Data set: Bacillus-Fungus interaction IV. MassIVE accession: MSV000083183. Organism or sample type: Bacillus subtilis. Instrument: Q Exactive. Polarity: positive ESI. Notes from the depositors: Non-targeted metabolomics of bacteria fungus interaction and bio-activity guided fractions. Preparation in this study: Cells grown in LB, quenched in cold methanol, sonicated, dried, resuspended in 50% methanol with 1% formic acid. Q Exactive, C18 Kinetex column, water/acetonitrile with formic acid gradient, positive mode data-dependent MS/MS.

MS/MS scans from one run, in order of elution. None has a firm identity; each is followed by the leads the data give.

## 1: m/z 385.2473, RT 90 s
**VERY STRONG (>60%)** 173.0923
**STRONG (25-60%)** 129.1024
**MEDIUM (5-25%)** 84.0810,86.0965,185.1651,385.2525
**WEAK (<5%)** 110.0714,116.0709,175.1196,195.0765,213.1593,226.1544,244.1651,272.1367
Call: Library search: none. Candidate ion formulas, none certain: C23H33N2O3+, score 0.27. Small ions: 173.0923 C7H13N2O3+, 129.1024 C6H13N2O+, 86.0965 C5H12N+, 84.0810 C5H10N+.

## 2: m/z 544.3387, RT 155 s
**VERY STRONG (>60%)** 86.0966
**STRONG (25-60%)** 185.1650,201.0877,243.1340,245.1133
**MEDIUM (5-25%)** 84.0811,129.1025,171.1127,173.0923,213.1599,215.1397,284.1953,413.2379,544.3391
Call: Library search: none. Candidate ion formulas, none certain: C30H46N3O6+, score 0.35. Small ions: 173.0923 C7H13N2O3+, 129.1025 C6H13N2O+, 86.0966 C5H12N+, 84.0811 C5H10N+. Possible markers: 86.0966 (leucine or isoleucine immonium).

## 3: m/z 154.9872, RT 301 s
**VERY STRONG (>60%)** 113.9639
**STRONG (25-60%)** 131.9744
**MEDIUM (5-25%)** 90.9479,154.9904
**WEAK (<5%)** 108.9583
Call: Likely inorganic or metal-containing ion. Estimated probability 0.80.

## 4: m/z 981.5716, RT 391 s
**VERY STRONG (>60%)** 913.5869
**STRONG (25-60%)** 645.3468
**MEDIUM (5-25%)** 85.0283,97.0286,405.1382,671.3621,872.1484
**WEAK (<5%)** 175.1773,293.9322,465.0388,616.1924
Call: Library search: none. No formula scored well. Small ions: 97.0286 C5H5O2+, 85.0283 C4H5O2+.
